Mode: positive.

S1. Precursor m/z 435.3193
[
100.1109 | 100.0 "C6H14N+"
128.1062 | 60.4 "C7H14NO+"
129.1022 | 32.6 "C6H13N2O+"
156.1016 | 23.4 "C8H14NO2+"
241.1915 | 20.9
357.2974 | 82.7 "C21H41O4+ (C4H2N2 lost)"
376.7918 | 48.0
377.2937 | 20.5
426.8362 | 23.0
435.3221 | 22.4 "C25H43N2O4+ precursor"
]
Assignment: Tentative composition C25H43N2O4+. Observed at 6.6 min.

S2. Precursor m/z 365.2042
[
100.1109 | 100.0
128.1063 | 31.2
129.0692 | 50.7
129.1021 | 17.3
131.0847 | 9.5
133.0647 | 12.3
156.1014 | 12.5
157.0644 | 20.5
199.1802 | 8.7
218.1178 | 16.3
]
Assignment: By mass alone: 100.1109 C6H14N+. Formula candidates: C19H29N2O5+ 0.13. Observed at 6.6 min.

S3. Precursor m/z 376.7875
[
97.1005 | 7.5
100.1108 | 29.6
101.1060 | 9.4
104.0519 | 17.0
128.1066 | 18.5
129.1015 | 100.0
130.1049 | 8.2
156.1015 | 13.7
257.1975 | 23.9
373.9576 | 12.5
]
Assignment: By mass alone: 101.1060 C5H13N2+, 100.1108 C6H14N+, 97.1005 C7H13+. Observed at 6.6 min.

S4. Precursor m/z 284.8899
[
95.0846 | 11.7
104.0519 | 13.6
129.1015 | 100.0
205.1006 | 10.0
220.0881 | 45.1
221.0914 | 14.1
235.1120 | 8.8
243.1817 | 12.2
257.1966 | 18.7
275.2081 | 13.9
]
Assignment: No annotation. Observed at 6.6 min.

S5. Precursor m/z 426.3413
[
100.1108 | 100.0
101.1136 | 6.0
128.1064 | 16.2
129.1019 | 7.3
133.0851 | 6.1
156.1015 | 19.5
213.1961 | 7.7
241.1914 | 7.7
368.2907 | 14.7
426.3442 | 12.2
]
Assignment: By mass alone: 100.1108 C6H14N+. Observed at 6.7 min.

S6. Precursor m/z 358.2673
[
95.0838 | 8.8 "C7H11+"
100.1108 | 100.0 "C6H14N+"
114.0911 | 10.4 "C6H12NO+"
128.1062 | 29.1 "C7H14NO+"
129.1016 | 27.1 "C6H13N2O+"
142.0853 | 5.2 "C7H12NO2+"
156.1016 | 13.5 "C8H14NO2+"
199.1803 | 25.9 "C11H23N2O+ (C7H13NO3 lost)"
227.1782 | 5.2 "C17H23+ (CH13N3O4 lost)"
244.2122 | 6.3
]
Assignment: C18H36N3O4+; most likely C18H35N3O4 as [M+H]+. No structure assigned. A better scan would help confirm this. Observed at 6.7 min.
Candidates for C18H35N3O4 [M+H]+, with the chance of each: Leu-leu-leu, CC(C)CC(N)C(=O)NC(CC(C)C)C(=O)NC(CC(C)C)C(=O)O (0.19); Ile-Ile-Ile, CCC(C)C(N)C(=O)NC(C(=O)NC(C(=O)O)C(C)CC)C(C)CC (0.10); Leu-Ile-Ile, CCC(C)C(NC(=O)C(NC(=O)C(N)CC(C)C)C(C)CC)C(=O)O (0.04); Leu-Leu-Ile, CCC(C)C(NC(=O)C(CC(C)C)NC(=O)C(N)CC(C)C)C(=O)O (0.04); not listed (0.63)

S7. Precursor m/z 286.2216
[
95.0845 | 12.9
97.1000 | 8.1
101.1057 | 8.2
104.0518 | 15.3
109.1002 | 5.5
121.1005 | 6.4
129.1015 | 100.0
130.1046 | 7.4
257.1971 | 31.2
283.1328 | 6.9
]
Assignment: By mass alone: 101.1057 C5H13N2+, 97.1000 C7H13+. Formula candidates: C13H28N5O2+ 0.11. Observed at 6.7 min.

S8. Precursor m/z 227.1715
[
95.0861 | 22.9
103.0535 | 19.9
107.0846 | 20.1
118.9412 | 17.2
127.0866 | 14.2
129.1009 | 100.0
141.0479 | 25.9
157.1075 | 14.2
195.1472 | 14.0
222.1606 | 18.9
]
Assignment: Neutral losses: CH4O to 195.1472. Formula candidates: C12H23N2O2+ 0.09. Observed at 6.7 min.

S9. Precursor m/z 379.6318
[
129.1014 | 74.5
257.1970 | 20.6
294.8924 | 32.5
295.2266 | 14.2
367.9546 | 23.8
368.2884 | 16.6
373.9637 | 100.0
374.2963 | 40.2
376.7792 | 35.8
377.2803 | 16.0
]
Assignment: Unknown. Observed at 6.7 min.

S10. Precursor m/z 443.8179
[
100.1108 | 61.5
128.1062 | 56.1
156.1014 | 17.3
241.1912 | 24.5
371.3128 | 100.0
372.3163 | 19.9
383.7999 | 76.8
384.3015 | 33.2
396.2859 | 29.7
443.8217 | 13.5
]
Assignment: Neutral losses: C2H4O2 to 383.7999. By mass alone: 100.1108 C6H14N+. Observed at 6.8 min.

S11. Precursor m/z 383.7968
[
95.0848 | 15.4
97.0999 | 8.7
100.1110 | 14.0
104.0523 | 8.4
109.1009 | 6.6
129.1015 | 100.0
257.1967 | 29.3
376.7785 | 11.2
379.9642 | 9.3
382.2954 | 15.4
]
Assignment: By mass alone: 100.1110 C6H14N+, 97.0999 C7H13+. Observed at 6.8 min.

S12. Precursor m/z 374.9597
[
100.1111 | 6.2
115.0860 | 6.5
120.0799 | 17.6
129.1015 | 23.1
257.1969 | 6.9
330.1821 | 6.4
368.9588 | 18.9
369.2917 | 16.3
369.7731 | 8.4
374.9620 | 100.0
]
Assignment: By mass alone: 115.0860 C5H11N2O+, 100.1111 C6H14N+. Observed at 6.8 min.

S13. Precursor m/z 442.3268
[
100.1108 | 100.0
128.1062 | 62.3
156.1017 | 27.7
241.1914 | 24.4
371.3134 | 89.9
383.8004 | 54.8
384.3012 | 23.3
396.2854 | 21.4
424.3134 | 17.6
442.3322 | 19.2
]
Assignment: Neutral losses: H2O to 424.3134, C2H6O to 396.2854. By mass alone: 100.1108 C6H14N+. Formula candidates: C23H44N3O5+ 0.12. Observed at 6.8 min.

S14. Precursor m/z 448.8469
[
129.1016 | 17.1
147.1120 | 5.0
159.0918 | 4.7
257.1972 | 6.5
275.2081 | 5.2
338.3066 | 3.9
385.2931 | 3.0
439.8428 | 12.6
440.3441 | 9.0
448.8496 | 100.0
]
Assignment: No annotation. Observed at 6.9 min.

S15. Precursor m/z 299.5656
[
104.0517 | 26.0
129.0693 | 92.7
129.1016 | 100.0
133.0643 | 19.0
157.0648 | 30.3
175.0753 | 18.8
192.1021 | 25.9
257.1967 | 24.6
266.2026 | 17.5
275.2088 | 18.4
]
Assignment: Unknown. Observed at 6.9 min.

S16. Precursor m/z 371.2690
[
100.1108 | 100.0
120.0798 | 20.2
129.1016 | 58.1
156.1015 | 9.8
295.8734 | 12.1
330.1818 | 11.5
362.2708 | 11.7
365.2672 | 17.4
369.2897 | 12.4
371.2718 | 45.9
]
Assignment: By mass alone: 100.1108 C6H14N+. Observed at 6.9 min.

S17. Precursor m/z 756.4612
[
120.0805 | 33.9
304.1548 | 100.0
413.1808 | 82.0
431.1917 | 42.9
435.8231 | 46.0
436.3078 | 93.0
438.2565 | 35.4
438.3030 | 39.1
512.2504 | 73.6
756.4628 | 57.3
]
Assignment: Formula candidates: C38H66N3O12+ 0.14. Observed at 7.1 min.

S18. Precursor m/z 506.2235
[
102.0661 | 20.4 "C3H8N3O+"
124.0795 | 13.2
129.0689 | 21.3 "C10H9+"
133.0856 | 20.7
142.0464 | 18.3
304.1549 | 16.5
341.1448 | 9.6
359.1581 | 67.8
360.1610 | 13.8
506.2259 | 100.0 "C26H33N3NaO6+ precursor"
]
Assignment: Tentative composition C26H33N3NaO6+. Another ion of the same compound would help confirm this. Observed at 7.2 min.

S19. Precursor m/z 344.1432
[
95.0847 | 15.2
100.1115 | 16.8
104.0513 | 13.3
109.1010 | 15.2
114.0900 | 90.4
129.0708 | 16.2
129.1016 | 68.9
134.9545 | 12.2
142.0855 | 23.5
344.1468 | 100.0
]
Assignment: By mass alone: 100.1115 C6H14N+. Formula candidates: C14H22N3O7+ 0.16. Observed at 7.3 min.

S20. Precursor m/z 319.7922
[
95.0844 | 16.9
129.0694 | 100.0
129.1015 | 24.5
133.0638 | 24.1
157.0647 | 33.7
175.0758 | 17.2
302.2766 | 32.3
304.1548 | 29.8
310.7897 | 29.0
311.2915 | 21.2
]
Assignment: Unknown. Observed at 7.4 min.

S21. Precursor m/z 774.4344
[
130.0644 | 28.1 "C9H8N+"
159.0918 | 37.8 "C10H11N2+"
296.1243 | 23.3
312.1345 | 22.1
413.1819 | 100.0
414.1852 | 23.9
431.1927 | 33.2
512.2503 | 71.0
513.2534 | 21.3
530.2609 | 22.9 "C26H36N5O7+"
]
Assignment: C38H60N7O10+; most likely C38H59N7O10 as [M+H]+. No structure assigned. Observed at 7.4 min.

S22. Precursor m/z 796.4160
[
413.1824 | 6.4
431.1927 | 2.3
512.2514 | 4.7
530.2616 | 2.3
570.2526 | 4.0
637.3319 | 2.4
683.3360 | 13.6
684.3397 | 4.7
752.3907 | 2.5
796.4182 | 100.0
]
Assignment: C38H59N7NaO10+; most likely C38H59N7O10 as [M+Na]+. No structure assigned. Another ion of the same compound would help confirm this. Observed at 7.5 min.

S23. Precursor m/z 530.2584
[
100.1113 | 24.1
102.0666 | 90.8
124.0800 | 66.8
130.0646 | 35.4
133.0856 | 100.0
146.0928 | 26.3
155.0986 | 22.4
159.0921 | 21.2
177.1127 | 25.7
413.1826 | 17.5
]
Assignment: By mass alone: 100.1113 C6H14N+. Observed at 7.5 min.

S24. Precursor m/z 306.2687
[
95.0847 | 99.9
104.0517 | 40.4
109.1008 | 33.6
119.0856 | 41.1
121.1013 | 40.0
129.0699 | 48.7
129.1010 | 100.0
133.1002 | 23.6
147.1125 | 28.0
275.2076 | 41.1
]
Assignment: Unassigned. Observed at 7.5 min.

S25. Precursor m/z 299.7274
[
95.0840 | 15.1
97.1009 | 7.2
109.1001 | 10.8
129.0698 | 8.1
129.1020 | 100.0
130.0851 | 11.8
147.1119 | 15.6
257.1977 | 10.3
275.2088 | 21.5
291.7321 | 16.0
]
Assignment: By mass alone: 97.1009 C7H13+. Observed at 7.5 min.

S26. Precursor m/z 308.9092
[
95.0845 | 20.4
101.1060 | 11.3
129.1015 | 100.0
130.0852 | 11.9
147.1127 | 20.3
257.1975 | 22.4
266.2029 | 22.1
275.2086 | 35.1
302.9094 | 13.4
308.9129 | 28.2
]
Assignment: By mass alone: 101.1060 C5H13N2+. Observed at 7.5 min.

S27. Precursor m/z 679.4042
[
102.0661 | 40.7
124.0799 | 38.5
133.0854 | 100.0 "C6H13O3+"
146.0935 | 34.8
155.0984 | 21.4
168.1069 | 15.1
177.1124 | 60.7 "C8H17O4+"
188.1025 | 15.5
221.1392 | 25.8 "C10H21O5+"
265.1648 | 15.7 "C12H25O6+"
]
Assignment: [M+H]+ of C30H62O16; best candidate, uncertain: HO-PEG15-OH, OCCOCCOCCOCCOCCOCCOCCOCCOCCOCCOCCOCCOCCOCCOCCO. Class: Organooxygen compounds. Observed at 7.7 min.
Candidates for C30H62O16 [M+H]+, with the chance of each: HO-PEG15-OH, OCCOCCOCCOCCOCCOCCOCCOCCOCCOCCOCCOCCOCCOCCOCCO (0.61); not listed (0.39)

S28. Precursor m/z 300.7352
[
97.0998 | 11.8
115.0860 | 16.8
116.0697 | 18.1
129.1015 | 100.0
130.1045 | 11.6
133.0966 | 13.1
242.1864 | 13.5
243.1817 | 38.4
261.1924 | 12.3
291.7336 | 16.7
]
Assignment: By mass alone: 97.0998 C7H13+. Observed at 7.7 min.

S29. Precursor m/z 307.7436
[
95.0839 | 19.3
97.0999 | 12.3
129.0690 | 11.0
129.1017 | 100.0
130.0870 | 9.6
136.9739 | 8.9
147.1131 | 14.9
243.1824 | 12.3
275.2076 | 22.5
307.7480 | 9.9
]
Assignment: By mass alone: 97.0999 C7H13+. Observed at 7.7 min.

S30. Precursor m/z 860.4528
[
169.1341 | 41.3 "C9H17N2O+"
197.1286 | 33.6 "C10H17N2O2+"
237.1243 | 45.6
301.1219 | 36.6
384.1916 | 43.7
413.2764 | 43.3
625.3705 | 56.6
643.3818 | 100.0
796.4575 | 68.4
797.4604 | 33.4
]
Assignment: C42H66N7O10S+; most likely C42H65N7O10S as [M+H]+. No structure assigned. Observed at 7.7 min.

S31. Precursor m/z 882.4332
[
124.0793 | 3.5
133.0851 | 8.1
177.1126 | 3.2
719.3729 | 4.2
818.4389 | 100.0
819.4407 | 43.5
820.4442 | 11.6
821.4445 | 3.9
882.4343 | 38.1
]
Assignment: C42H65N7NaO10S+; most likely C42H65N7O10S as [M+Na]+. No structure assigned. Another ion of the same compound would help confirm this. Observed at 7.8 min.

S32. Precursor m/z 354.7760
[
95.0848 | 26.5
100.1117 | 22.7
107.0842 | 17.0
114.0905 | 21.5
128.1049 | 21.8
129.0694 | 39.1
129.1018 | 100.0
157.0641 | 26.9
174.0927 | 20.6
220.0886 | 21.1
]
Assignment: By mass alone: 100.1117 C6H14N+. Observed at 7.8 min.

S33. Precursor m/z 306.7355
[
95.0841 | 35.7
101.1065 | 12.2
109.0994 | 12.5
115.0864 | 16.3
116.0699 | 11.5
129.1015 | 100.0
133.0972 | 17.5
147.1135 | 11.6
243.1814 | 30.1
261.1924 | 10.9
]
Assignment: By mass alone: 101.1065 C5H13N2+. Observed at 7.8 min.

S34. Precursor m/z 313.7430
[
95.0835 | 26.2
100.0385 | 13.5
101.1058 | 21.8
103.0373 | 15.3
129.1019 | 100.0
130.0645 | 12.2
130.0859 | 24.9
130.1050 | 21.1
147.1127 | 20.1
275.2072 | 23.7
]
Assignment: By mass alone: 103.0373 C4H7O3+, 101.1058 C5H13N2+. Observed at 7.8 min.

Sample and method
Organism or sample type: Photorhabdus or Xenorhabdus
Mass spectrometer: impact
Preparation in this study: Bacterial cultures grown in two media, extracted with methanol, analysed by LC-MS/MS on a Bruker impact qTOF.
Sample metadata: method: Bruker impact qTOF LC-MS/MS; extract: methanol; material: bacterial culture extract
Project: PhotoXeno Thai screen
